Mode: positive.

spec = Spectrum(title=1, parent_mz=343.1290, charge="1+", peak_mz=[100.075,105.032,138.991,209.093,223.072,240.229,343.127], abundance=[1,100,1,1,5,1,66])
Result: Ion formula probably C23H19O3+. (p = 0.63). Retention time: 10.7 min.
Peak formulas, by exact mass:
343.127: C23H19O3+ precursor
223.072: C15H11O2+
105.032: C7H5O+
Chance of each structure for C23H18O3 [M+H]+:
O=C(CC1c2ccccc2OC1C(=O)c1ccccc1)c1ccccc1 (12%)
1,2,5-triphenylpentane-1,3,5-trione, O=C(CC(=O)C(C(=O)c1ccccc1)c1ccccc1)c1ccccc1 (5%)
not listed (83%)

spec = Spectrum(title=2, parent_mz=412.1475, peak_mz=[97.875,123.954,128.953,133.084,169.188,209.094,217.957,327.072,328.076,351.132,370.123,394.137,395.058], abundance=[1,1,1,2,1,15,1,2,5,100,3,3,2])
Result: Formula candidates: C19H27NO7P+ (score 0.62, explains 62%). Top candidate: [M+H]+ of C19H26NO7P. Assuming C19H27NO7P+: peaks explained: 351.132 C18H24O5P+, 209.094 C15H13O+. Retention time: 10.2 min.

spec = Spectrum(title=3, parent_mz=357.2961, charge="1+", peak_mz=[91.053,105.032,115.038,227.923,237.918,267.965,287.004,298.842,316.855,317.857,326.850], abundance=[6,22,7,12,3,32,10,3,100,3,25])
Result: Ion formula probably C21H41O4+. Retention time: 10.8 min.

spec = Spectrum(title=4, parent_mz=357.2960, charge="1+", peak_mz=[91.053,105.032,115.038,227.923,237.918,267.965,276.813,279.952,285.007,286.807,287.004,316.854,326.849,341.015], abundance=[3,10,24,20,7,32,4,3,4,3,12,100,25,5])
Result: Ion formula probably C21H41O4+. Retention time: 11.9 min.

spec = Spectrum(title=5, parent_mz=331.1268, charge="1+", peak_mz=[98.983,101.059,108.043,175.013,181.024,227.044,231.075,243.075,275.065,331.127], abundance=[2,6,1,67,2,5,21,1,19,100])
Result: Ion formula probably C15H24O6P+. (p = 0.50). Retention time: 10.2 min.
Peak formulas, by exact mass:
331.127: C15H24O6P+ precursor
275.065: C11H16O6P+
231.075: C10H16O4P+
227.044: C10H12O4P+
175.013: C6H8O4P+
101.059: C5H9O2+
Chance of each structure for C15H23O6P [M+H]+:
CCCCOP(=O)(OCC1(CO)COC1)Oc1ccccc1 (in silico) (15%)
not listed (85%)

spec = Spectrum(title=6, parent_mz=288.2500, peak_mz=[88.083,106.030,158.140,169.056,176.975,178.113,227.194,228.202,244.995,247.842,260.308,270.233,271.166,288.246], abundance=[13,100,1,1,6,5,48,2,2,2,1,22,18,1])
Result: The ion is C16H34NO3+. This scan alone may not settle the call. Some main peaks are unassigned, so the spectrum may be mixed. Retention time: 11.1 min.

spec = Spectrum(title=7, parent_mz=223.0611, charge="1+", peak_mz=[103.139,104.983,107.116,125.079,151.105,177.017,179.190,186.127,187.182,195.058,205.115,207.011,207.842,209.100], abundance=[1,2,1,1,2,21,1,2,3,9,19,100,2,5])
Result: Reads as iron adduct ion (FeC8H18NONa+). (p = 0.67). Retention time: 11.9 min.

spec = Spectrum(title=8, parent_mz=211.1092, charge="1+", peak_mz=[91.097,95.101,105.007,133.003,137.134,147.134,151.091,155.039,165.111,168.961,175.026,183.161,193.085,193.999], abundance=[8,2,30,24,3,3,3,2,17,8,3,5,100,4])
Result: The ion is C15H15O+. This scan alone may not settle the call. Some main peaks are unassigned, so the spectrum may be mixed. Retention time: 10.5 min.

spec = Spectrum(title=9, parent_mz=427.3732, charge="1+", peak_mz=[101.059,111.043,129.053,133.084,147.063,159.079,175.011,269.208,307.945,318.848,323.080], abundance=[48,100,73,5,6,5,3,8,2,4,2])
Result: Likely formula C26H50O4 ([M+H]+, ion C26H51O4+). Class: Fatty Acyls. (p = 0.99). Retention time: 12.3 min.
Peak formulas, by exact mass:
269.208: C16H29O3+
147.063: C6H11O4+
129.053: C6H9O3+
111.043: C6H7O2+
101.059: C5H9O2+
Chance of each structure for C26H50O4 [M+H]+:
bis(8-methylnonyl) hexanedioate, CC(C)CCCCCCCOC(=O)CCCCC(=O)OCCCCCCCC(C)C (21%)
didecyl hexanedioate, CCCCCCCCCCOC(=O)CCCCC(=O)OCCCCCCCCCC (8%)
bis(5-methyl-2-propan-2-ylhexyl) hexanedioate, CC(C)CCC(COC(=O)CCCCC(=O)OCC(CCC(C)C)C(C)C)C(C)C (3%)
not listed (68%)

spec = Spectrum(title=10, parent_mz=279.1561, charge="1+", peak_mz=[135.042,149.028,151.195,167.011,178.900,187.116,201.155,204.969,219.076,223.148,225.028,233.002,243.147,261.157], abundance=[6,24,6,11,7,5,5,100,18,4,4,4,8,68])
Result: Ion formula probably C16H23O4+. This scan alone may not settle the call. Some main peaks are unassigned, so the spectrum may be mixed. Retention time: 10.4 min.

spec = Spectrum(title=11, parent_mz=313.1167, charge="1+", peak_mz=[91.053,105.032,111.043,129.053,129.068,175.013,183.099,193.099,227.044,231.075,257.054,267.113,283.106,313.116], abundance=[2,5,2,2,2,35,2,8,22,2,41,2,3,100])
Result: Formula candidates: C15H22O5P+ (score 0.48, explains 82%); C16H22ClO4+ (score 0.33, explains 89%). Neutral losses: C4H8 to 257.054. Small ions: 129.068 C10H9+. Retention time: 10.7 min.

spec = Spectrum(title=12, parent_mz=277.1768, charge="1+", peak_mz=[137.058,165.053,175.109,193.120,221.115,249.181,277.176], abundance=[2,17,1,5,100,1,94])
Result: Likely formula C17H24O3 ([M+H]+, ion C17H25O3+). (p = 0.82). Retention time: 11.1 min.
Peak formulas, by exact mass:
277.176: C17H25O3+ precursor
221.115: C13H17O3+
193.120: C12H17O2+
165.053: C9H9O3+

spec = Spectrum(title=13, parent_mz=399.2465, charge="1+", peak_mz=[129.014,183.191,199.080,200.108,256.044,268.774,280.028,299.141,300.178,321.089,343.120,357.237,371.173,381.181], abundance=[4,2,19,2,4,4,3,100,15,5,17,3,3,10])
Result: Ion formula probably C18H40O7P+. This scan alone may not settle the call. Some main peaks are unassigned, so the spectrum may be mixed. Retention time: 13.1 min.

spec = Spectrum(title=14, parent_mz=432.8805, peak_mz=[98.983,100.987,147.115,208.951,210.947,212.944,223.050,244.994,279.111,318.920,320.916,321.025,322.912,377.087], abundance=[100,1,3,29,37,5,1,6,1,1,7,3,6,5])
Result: Likely inorganic or metal-containing ion. (p = 0.80). Retention time: 12.2 min.

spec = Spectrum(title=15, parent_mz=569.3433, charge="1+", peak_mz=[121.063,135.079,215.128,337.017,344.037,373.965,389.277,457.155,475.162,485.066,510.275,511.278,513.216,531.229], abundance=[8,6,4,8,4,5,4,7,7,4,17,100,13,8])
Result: Small ions: 135.079 C9H11O+, 121.063 C8H9O+. Retention time: 13.6 min.

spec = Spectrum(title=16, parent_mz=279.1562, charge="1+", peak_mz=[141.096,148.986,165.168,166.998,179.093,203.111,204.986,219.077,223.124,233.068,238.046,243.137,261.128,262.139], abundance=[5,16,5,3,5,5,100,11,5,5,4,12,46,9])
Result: The ion is C16H23O4+. This scan alone may not settle the call. Some main peaks are unassigned, so the spectrum may be mixed. Retention time: 11.5 min.

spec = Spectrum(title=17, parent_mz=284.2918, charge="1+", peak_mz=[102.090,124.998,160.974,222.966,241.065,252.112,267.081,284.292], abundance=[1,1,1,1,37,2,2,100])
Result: Ion formula probably C18H38NO+. Retention time: 10.0 min.

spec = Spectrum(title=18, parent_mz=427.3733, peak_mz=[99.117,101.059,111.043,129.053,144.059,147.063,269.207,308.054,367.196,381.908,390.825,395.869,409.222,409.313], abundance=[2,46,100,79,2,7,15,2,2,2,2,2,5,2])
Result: Likely formula C26H50O4 ([M+H]+, ion C26H51O4+). Class: Fatty Acyls. (p = 0.99). Retention time: 10.2 min.
Peak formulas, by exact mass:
269.207: C16H29O3+
147.063: C6H11O4+
129.053: C6H9O3+
111.043: C6H7O2+
101.059: C5H9O2+
Chance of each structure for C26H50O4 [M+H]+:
bis(8-methylnonyl) hexanedioate, CC(C)CCCCCCCOC(=O)CCCCC(=O)OCCCCCCCC(C)C (21%)
didecyl hexanedioate, CCCCCCCCCCOC(=O)CCCCC(=O)OCCCCCCCCCC (8%)
bis(5-methyl-2-propan-2-ylhexyl) hexanedioate, CC(C)CCC(COC(=O)CCCCC(=O)OCC(CCC(C)C)C(C)C)C(C)C (3%)
not listed (68%)

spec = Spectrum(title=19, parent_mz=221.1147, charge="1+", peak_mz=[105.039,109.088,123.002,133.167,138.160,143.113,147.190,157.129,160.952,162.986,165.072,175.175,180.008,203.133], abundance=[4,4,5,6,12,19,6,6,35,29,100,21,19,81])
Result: The ion is C13H17O3+. This scan alone may not settle the call. Some main peaks are unassigned, so the spectrum may be mixed. Retention time: 11.1 min.

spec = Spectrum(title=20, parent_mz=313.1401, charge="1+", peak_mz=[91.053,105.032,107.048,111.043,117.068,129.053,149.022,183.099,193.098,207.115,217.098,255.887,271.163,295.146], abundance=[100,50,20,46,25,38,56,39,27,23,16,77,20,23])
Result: Likely formula C19H20O4 ([M+H]+, ion C19H21O4+). (p = 0.83). Retention time: 11.8 min.
Peak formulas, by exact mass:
207.115: C16H15+
193.098: C15H13+
183.099: C10H15O3+
149.022: C8H5O3+
129.053: C6H9O3+
117.068: C9H9+
111.043: C6H7O2+
107.048: C7H7O+
105.032: C7H5O+
91.053: C7H7+

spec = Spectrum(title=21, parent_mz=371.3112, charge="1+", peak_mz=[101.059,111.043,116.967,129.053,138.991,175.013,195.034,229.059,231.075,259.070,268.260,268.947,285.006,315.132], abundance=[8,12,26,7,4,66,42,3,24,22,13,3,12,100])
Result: Likely formula C22H42O4 ([M+H]+, ion C22H43O4+). Some main peaks are unassigned, so the spectrum may be mixed. Retention time: 12.4 min.

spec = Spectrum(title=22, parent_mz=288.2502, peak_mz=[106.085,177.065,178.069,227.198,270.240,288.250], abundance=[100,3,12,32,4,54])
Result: Likely Lauryl diethanolamide, CCCCCCCCCCCC(=O)N(CCO)CCO or a close isomer (C16H33NO3, [M+H]+). Class: Fatty Acyls. (p = 0.83). Retention time: 9.8 min.
Peak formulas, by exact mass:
288.250: C16H34NO3+ precursor
227.198: C14H27O2+
106.085: C4H12NO2+
Chance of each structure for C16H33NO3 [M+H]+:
Lauryl diethanolamide, CCCCCCCCCCCC(=O)N(CCO)CCO (43%)
not listed (57%)

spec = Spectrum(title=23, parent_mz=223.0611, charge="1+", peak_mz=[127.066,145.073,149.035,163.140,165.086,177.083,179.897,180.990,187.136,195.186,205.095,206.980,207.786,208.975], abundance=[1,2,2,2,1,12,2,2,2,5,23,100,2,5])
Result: Likely siloxane background ion. This scan alone may not settle the call. (p = 0.93). Retention time: 10.8 min.

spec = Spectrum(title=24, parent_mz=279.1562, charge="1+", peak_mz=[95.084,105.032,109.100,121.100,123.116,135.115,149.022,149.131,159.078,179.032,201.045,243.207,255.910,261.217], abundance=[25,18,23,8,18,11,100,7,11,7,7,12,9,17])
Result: Likely formula C16H22O4 ([M+H]+, ion C16H23O4+). Class: Benzene and substituted derivatives. (p = 0.93). Retention time: 12.5 min.
Peak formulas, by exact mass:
179.032: C9H7O4+
159.078: C11H11O+
149.131: C11H17+
149.022: C8H5O3+
135.115: C10H15+
123.116: C9H15+
121.100: C9H13+
109.100: C8H13+
105.032: C7H5O+
95.084: C7H11+
Chance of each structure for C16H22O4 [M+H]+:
Dibutyl phthalate, CCCCOC(=O)c1ccccc1C(=O)OCCCC (30%)
Diisobutyl phthalate, CC(C)COC(=O)c1ccccc1C(=O)OCC(C)C (10%)
MEHP, CCCCC(CC)COC(=O)c1ccccc1C(=O)O (4%)
not listed (56%)

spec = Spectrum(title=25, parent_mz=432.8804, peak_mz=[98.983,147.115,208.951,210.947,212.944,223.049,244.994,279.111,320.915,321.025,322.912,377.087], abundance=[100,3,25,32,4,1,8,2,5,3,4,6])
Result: Likely inorganic or metal-containing ion. (p = 0.80). Retention time: 10.9 min.

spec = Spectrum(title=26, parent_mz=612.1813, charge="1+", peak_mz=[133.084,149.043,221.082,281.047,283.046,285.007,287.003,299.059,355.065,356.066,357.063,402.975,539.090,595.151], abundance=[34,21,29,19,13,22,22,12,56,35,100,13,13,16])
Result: Small ions: 149.043 C5H9O5+, 133.084 C6H13O3+. Possible markers: 133.084 (polyethylene glycol unit). Retention time: 11.4 min.

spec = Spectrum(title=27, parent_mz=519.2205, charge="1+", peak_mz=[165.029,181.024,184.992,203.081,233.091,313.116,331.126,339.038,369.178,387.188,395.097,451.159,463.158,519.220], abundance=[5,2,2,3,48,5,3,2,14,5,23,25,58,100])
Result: Ion formula probably C24H41O8P2+. (p = 0.56). Retention time: 11.3 min.
Peak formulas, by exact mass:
519.220: C24H41O8P2+ precursor
463.158: C20H33O8P2+
451.159: C19H33O8P2+
395.097: C15H25O8P2+
369.178: C19H30O5P+
313.116: C15H22O5P+
233.091: C10H18O4P+
203.081: C9H16O3P+
165.029: C5H10O4P+
Chance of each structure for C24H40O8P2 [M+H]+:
CC1(C)COP(=O)(Oc2cc(C(C)(C)C)c(OP3(=O)OCC(C)(C)CO3)cc2C(C)(C)C)OC1 (in silico) (15%)
not listed (85%)

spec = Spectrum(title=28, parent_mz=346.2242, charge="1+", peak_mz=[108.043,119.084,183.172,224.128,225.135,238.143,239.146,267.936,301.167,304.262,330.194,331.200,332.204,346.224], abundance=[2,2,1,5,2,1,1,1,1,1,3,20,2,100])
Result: Formula candidates: C23H28N3+ (score 0.50, explains 49%). Assuming C23H28N3+: fragment formulas: 330.194 C22H24N3+, 119.084 C9H11+. Retention time: 11.0 min.

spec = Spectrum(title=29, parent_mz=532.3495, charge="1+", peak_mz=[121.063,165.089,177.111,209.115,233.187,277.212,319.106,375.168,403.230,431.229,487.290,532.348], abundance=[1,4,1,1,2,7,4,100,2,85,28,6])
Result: Formula candidates: C31H51NO4P+ (score 0.30, explains 87%). Neutral losses: C2H7N to 487.290. Retention time: 12.6 min.

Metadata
Sample origin: Homo sapiens
Mass spectrometer: LTQ Orbitrap Velos
Extract: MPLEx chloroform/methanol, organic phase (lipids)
Strain: Calu-3
Material: cultured lung cells, lipid extract
Treatment: pandemic H1N1 influenza virus (Cal04)
Time: 24 h
Method: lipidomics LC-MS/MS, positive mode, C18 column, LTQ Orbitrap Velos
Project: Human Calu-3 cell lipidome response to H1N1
Keywords: omics, lipidomics, H7N9
Repository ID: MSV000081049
